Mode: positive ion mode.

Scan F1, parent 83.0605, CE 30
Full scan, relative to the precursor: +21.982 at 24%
> 55.055;34
> 56.050;57 (C3H6N+ (loss of HCN))
> 62.010;15
> 83.060;1000 (C4H7N2+ (precursor))
Interpretation: Ion C4H7N2+, likely [M+H]+ of C4H6N2; structure open. This scan alone may not settle the call. Confidence 0.86. RT = 35 s.
Ranked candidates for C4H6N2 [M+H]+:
  31% Fomepizole, Cc1cn[nH]c1
  5% 4-methylimidazole, Cc1cnc[nH]1
  3% N-methylpyrazole, Cn1cccn1
  3% 5-methyl-1H-pyrazole, Cc1ccn[nH]1
  3% 1-Methylimidazole, Cn1ccnc1
  55% something else

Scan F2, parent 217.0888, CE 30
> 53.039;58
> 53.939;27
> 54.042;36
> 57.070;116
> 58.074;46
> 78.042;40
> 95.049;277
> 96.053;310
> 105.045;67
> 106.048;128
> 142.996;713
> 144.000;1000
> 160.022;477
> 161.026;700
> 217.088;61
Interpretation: Likely magnesium adduct ion: MgC4H16N3O4Na+. Confidence 0.55. RT = 35 s

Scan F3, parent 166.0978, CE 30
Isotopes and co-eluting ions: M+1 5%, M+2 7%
> 120.081;74
> 124.087;1000 (C6H10N3+ (loss of C2H2O))
> 125.071;96 (C6H9N2O+ (loss of C2H3N))
> 166.098;369 (C8H12N3O+ (precursor))
Interpretation: Ion C8H12N3O+, likely [M+H]+ of C8H11N3O; structure open. Confidence 0.86. RT = 35 s

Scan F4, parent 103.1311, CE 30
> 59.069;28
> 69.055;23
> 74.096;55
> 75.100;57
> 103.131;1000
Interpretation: The ion is C6H16N+. What was isolated is the M+1 isotope of that ion. RT = 36 s

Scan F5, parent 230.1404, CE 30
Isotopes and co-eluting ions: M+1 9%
> 124.087;45 (C6H10N3+ (loss of C6H6N2))
> 148.086;15
> 230.140;1000 (C12H16N5+ (precursor))
Interpretation: The ion is C12H16N5+. Class: Diazines. This scan alone may not settle the call. Confidence 0.92. RT = 36 s

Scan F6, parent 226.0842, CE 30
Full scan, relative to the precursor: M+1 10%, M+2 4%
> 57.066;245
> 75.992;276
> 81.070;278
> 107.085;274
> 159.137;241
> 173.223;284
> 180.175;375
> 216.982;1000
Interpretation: The ion is C9H17KNO3+. Another ion of the same compound would help confirm this. RT = 38 s

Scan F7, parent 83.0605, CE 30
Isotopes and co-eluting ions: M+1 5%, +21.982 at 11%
> 55.055;16
> 56.050;31 (C3H6N+ (loss of HCN))
> 75.973;13
> 83.060;1000 (C4H7N2+ (precursor))
Interpretation: Ion C4H7N2+, likely [M+H]+ of C4H6N2; structure open. Confidence 0.81. RT = 38 s.
Ranked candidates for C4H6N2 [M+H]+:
  34% Fomepizole, Cc1cn[nH]c1
  4% 4-methylimidazole, Cc1cnc[nH]1
  3% 1-Methylimidazole, Cn1ccnc1
  59% something else

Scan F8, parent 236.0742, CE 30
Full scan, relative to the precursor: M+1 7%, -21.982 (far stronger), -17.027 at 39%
> 141.000;120 (C6H5O2S+ (loss of C6H9N))
> 157.203;93
> 218.094;154
> 219.048;1000 (C12H11O2S+ (loss of NH3))
Interpretation: Best ion formula, uncertain: C12H14NO2S+. Confidence 0.65. RT = 38 s

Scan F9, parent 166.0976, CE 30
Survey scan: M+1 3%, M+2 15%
> 120.081;70
> 124.087;1000 (C6H10N3+ (loss of C2H2O))
> 125.071;89 (C6H9N2O+ (loss of C2H3N))
> 166.098;424 (C8H12N3O+ (precursor))
Interpretation: Ion C8H12N3O+, likely [M+H]+ of C8H11N3O; structure open. Confidence 0.86. RT = 39 s

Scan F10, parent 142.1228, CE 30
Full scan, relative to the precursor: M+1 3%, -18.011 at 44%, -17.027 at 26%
> 81.071;524 (C6H9+ (loss of C2H7NO))
> 83.085;908 (C6H11+ (loss of C2H5NO))
> 96.052;652
> 97.102;573 (C7H13+ (loss of CH3NO))
> 113.964;1000
> 142.123;906 (C8H16NO+ (precursor))
Interpretation: The ion is C8H16NO+. Confidence 0.99. RT = 39 s

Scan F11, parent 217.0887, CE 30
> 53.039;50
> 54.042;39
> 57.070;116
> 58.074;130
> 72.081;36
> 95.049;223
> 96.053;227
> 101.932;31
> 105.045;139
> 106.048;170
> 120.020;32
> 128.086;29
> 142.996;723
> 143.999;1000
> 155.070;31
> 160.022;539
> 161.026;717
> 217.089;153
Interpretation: Likely magnesium adduct ion: MgC4H16N3O4Na+. Confidence 0.55. RT = 39 s

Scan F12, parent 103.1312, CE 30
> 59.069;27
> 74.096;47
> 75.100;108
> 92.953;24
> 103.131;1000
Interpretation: The ion is C6H16N+. What was isolated is the M+1 isotope of that ion. RT = 39 s

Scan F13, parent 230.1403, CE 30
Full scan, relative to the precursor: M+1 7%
> 58.065;17 (C3H8N+ (loss of C9H8N4))
> 124.087;48 (C6H10N3+ (loss of C6H6N2))
> 230.140;1000 (C12H16N5+ (precursor))
Interpretation: Best ion formula, uncertain: C12H16N5+. This scan alone may not settle the call. Confidence 0.76. RT = 40 s

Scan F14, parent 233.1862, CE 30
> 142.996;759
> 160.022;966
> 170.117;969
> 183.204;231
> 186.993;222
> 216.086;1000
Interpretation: Best ion formula, uncertain: C11H25N2O3+. Much of the strong signal is not assigned to this ion. The spectrum may be mixed. RT = 40 s

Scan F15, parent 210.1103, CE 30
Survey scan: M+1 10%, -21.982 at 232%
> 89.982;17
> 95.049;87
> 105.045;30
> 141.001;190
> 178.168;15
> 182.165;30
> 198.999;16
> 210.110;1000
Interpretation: The ion is C9H17NNaO3+. Another ion of the same compound would help confirm this. RT = 40 s

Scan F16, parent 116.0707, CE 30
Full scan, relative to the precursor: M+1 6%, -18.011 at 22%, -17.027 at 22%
> 68.012;71 (C3H2NO+ (loss of C2H8O))
> 70.065;1000 (C4H8N+ (loss of CH2O2))
> 74.096;164
> 116.071;110 (C5H10NO2+ (precursor))
Interpretation: Ion C5H10NO2+, likely [M+H]+ of C5H9NO2; structure open. Class: Carboxylic acids and derivatives. Confidence 0.74. RT = 40 s.
Ranked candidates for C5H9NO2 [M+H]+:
  36% Proline, O=C(O)C1CCCN1
  64% something else

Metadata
Species: Arabidopsis thaliana
MS platform: Thermo Q Exactive HF hybrid Orbitrap
Material: plant tissue
Method: HILIC amide, positive mode
Study: Arabidopsis Nit1 knockout metabolomics
Repository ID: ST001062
